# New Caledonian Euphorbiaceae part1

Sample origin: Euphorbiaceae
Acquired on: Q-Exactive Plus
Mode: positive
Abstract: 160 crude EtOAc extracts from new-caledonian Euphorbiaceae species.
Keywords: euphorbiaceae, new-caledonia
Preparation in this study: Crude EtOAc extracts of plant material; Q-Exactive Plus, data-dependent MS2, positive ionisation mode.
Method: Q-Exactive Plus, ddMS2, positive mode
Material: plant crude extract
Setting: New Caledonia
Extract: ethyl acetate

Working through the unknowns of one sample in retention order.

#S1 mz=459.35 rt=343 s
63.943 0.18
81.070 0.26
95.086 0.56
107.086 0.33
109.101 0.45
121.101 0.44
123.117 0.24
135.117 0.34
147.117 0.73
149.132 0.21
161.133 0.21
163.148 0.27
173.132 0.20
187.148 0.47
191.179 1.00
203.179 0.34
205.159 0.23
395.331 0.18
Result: Low-mass fragments fit 173.132 C13H17+, 163.148 C12H19+, 161.133 C12H17+, 149.132 C11H17+, 147.117 C11H15+, 135.117 C10H15+, 123.117 C9H15+, 109.101 C8H13+, 107.086 C8H11+, 95.086 C7H11+, 81.070 C6H9+. Formula: undetermined. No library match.

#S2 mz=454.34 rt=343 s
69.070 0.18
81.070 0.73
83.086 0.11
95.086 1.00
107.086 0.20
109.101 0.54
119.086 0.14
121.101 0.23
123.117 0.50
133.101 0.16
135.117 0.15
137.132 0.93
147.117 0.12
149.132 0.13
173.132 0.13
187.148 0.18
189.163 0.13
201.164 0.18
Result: Ion formula C30H45O3+; adduct and structure open. The selected precursor is its M+1 isotope peak. Estimated probability 0.97.

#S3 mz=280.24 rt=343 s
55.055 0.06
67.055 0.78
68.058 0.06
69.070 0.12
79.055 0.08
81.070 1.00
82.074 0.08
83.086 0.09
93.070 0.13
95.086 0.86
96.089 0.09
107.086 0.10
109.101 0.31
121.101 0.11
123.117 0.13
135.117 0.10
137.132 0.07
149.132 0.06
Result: Low-mass fragments fit 149.132 C11H17+, 137.132 C10H17+, 135.117 C10H15+, 123.117 C9H15+, 109.101 C8H13+, 107.086 C8H11+, 95.086 C7H11+, 93.070 C7H9+, 83.086 C6H11+, 81.070 C6H9+, 79.055 C6H7+, 69.070 C5H9+, 67.055 C5H7+, 55.055 C4H7+. Formula: undetermined. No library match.

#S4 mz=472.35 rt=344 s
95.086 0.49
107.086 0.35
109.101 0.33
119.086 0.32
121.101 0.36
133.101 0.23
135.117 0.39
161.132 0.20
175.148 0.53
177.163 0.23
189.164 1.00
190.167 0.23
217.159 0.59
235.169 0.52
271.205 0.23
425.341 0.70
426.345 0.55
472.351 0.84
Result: Ion C30H47O4+, likely [M+H]+ of C30H46O4; structure open. The selected precursor is its M+1 isotope peak. Estimated probability 0.72.

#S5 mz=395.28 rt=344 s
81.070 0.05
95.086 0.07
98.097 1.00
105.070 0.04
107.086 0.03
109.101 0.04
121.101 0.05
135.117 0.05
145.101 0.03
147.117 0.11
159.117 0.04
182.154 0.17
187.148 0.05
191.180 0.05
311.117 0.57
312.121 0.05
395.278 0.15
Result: Low-mass fragments fit 147.117 C11H15+, 98.097 C6H12N+, 95.086 C7H11+. Formula: undetermined. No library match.

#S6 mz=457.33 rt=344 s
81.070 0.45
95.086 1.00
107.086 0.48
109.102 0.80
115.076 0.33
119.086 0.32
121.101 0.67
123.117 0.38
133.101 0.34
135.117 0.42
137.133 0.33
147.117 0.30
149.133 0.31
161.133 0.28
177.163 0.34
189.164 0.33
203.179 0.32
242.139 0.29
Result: Low-mass fragments fit 161.133 C12H17+, 149.133 C11H17+, 147.117 C11H15+, 137.133 C10H17+, 135.117 C10H15+, 133.101 C10H13+, 123.117 C9H15+, 119.086 C9H11+, 115.076 C6H11O2+, 109.102 C8H13+, 107.086 C8H11+, 95.086 C7H11+, 81.070 C6H9+. Formula: undetermined. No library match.

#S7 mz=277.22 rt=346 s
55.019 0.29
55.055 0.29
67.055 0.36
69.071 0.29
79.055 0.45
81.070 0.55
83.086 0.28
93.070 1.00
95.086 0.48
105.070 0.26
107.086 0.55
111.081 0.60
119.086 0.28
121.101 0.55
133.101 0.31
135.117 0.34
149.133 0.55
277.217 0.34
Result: Low-mass fragments fit 69.071 C5H9+, 67.055 C5H7+, 55.055 C4H7+. Formula: undetermined. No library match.

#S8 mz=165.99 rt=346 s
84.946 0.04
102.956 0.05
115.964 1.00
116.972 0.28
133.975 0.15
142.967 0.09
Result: Reads as inorganic or metal-containing ion. Estimated probability 0.80.

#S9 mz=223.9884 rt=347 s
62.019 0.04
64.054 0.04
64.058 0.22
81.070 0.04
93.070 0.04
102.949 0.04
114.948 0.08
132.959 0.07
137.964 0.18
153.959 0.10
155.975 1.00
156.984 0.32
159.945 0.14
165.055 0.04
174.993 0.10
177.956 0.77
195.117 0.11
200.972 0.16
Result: Reads as inorganic or metal-containing ion. Estimated probability 0.80.

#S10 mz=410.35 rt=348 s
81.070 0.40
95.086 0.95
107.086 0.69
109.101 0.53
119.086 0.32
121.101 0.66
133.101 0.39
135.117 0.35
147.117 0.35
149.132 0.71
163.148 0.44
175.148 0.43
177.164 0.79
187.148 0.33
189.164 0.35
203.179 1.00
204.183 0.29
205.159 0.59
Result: Ion formula C29H45O+; adduct and structure open. The selected precursor is its M+1 isotope peak. Estimated probability 0.94.

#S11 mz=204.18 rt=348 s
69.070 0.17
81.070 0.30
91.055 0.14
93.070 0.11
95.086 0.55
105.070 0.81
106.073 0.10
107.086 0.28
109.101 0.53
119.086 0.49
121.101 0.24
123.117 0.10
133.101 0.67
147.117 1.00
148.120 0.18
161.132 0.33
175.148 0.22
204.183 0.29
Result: Formula: undetermined. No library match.

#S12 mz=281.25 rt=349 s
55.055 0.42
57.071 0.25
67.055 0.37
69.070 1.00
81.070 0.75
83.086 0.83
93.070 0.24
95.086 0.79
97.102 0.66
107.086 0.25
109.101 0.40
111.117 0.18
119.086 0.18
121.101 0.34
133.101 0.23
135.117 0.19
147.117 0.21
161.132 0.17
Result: Low-mass fragments fit 81.070 C6H9+, 69.070 C5H9+, 67.055 C5H7+, 57.071 C4H9+, 55.055 C4H7+. Formula: undetermined. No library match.

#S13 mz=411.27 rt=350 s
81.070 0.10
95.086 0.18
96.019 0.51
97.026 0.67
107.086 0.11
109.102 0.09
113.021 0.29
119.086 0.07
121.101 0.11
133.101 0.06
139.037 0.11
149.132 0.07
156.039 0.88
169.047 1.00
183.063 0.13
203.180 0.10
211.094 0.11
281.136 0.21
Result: Low-mass fragments fit 149.132 C11H17+, 133.101 C10H13+, 119.086 C9H11+, 109.102 C8H13+, 107.086 C8H11+, 95.086 C7H11+, 81.070 C6H9+. Formula: undetermined. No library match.

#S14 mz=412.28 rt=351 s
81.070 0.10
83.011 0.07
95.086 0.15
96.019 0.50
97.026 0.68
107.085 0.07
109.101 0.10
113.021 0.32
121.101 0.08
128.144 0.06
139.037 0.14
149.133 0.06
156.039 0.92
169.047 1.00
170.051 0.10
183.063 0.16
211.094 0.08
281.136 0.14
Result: Low-mass fragments fit 149.133 C11H17+, 128.144 C8H18N+, 109.101 C8H13+, 107.085 C8H11+, 95.086 C7H11+, 81.070 C6H9+. Formula: undetermined. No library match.

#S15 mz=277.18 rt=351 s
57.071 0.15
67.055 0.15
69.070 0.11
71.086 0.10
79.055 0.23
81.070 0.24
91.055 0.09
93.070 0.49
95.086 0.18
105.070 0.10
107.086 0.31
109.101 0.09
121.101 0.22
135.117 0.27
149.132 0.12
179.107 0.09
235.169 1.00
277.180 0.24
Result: Low-mass fragments fit 149.132 C11H17+, 135.117 C10H15+, 109.101 C8H13+, 107.086 C8H11+, 105.070 C8H9+, 95.086 C7H11+, 93.070 C7H9+, 91.055 C7H7+, 81.070 C6H9+, 79.055 C6H7+, 71.086 C5H11+, 69.070 C5H9+, 67.055 C5H7+, 57.071 C4H9+. Formula: undetermined. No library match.

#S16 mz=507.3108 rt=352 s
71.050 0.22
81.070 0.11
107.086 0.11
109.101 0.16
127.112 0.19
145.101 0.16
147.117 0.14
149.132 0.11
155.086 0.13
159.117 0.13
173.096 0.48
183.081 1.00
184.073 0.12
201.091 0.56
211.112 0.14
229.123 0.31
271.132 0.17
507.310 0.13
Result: Low-mass fragments fit 159.117 C12H15+, 155.086 C12H11+, 149.132 C11H17+, 147.117 C11H15+, 145.101 C11H13+, 127.112 C8H15O+, 109.101 C8H13+, 107.086 C8H11+, 81.070 C6H9+, 71.050 C4H7O+. Formula: undetermined. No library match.

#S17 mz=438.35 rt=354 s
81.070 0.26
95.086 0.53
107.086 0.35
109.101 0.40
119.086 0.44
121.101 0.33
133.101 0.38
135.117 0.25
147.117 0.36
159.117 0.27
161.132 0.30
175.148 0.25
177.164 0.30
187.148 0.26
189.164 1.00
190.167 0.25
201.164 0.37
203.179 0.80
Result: Low-mass fragments fit 161.132 C12H17+, 159.117 C12H15+, 147.117 C11H15+, 135.117 C10H15+, 133.101 C10H13+, 119.086 C9H11+, 109.101 C8H13+, 107.086 C8H11+, 95.086 C7H11+, 81.070 C6H9+. Formula: undetermined. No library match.

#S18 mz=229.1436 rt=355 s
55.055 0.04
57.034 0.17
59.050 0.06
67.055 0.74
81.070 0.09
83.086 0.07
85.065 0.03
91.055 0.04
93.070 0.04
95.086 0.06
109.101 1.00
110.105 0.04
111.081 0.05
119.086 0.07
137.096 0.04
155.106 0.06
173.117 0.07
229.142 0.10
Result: Low-mass fragments fit 173.117 C9H17O3+, 109.101 C8H13+, 95.086 C7H11+, 83.086 C6H11+, 81.070 C6H9+, 67.055 C5H7+, 59.050 C3H7O+, 57.034 C3H5O+. Formula: undetermined. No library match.

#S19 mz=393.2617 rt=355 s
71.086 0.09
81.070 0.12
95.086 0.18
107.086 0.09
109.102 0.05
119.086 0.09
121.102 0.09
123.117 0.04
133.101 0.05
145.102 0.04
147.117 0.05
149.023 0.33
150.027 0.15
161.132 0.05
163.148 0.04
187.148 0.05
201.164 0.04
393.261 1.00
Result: Low-mass fragments fit 163.148 C12H19+, 161.132 C12H17+, 147.117 C11H15+, 145.102 C11H13+, 133.101 C10H13+, 123.117 C9H15+, 119.086 C9H11+, 109.102 C8H13+, 107.086 C8H11+, 95.086 C7H11+, 81.070 C6H9+, 71.086 C5H11+. Formula: undetermined. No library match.

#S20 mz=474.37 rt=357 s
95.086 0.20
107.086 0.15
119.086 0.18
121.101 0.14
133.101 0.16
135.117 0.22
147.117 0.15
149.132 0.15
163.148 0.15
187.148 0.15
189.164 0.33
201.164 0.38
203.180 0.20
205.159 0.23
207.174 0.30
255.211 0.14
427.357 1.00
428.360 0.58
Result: Low-mass fragments fit 163.148 C12H19+, 149.132 C11H17+, 147.117 C11H15+, 135.117 C10H15+, 133.101 C10H13+, 119.086 C9H11+, 107.086 C8H11+, 95.086 C7H11+. Formula: undetermined. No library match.

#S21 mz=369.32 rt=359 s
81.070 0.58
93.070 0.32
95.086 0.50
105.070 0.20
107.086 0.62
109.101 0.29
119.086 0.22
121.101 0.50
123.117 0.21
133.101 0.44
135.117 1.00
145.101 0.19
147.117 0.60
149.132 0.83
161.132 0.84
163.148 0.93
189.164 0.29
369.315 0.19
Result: Low-mass fragments fit 163.148 C12H19+, 161.132 C12H17+, 149.132 C11H17+, 147.117 C11H15+, 145.101 C11H13+, 135.117 C10H15+, 133.101 C10H13+, 123.117 C9H15+, 119.086 C9H11+, 109.101 C8H13+, 107.086 C8H11+, 105.070 C8H9+, 95.086 C7H11+, 93.070 C7H9+, 81.070 C6H9+. Formula: undetermined. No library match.

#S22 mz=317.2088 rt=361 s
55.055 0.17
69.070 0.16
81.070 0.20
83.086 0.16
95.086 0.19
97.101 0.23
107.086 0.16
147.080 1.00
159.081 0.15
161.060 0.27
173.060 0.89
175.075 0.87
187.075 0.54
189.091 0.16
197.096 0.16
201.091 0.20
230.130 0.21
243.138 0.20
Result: Low-mass fragments fit 107.086 C8H11+, 97.101 C7H13+, 95.086 C7H11+, 83.086 C6H11+, 81.070 C6H9+, 69.070 C5H9+, 55.055 C4H7+. Formula: undetermined. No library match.

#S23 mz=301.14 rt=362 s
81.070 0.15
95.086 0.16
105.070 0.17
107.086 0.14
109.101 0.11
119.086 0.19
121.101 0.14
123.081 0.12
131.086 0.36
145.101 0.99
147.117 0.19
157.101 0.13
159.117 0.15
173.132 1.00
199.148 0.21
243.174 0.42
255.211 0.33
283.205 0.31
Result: Low-mass fragments fit 173.132 C13H17+, 159.117 C12H15+, 157.101 C12H13+, 147.117 C11H15+, 145.101 C11H13+, 131.086 C10H11+, 123.081 C8H11O+, 119.086 C9H11+, 109.101 C8H13+, 107.086 C8H11+, 105.070 C8H9+, 95.086 C7H11+, 81.070 C6H9+. Formula: undetermined. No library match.

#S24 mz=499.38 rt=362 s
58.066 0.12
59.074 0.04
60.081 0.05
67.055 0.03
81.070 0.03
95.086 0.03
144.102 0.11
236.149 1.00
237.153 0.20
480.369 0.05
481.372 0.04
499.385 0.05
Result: Low-mass fragments fit 144.102 C7H14NO2+, 60.081 C3H10N+, 58.066 C3H8N+. Formula: undetermined. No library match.

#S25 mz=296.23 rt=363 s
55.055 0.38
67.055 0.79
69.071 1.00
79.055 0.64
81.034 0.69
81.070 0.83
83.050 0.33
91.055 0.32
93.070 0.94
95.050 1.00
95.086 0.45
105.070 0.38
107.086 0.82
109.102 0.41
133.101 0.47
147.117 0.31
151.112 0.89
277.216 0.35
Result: A weak lead: FA 18:3;O, C18H30O3, [M+H]+. The selected precursor is its M+1 isotope peak. Estimated probability 0.52.
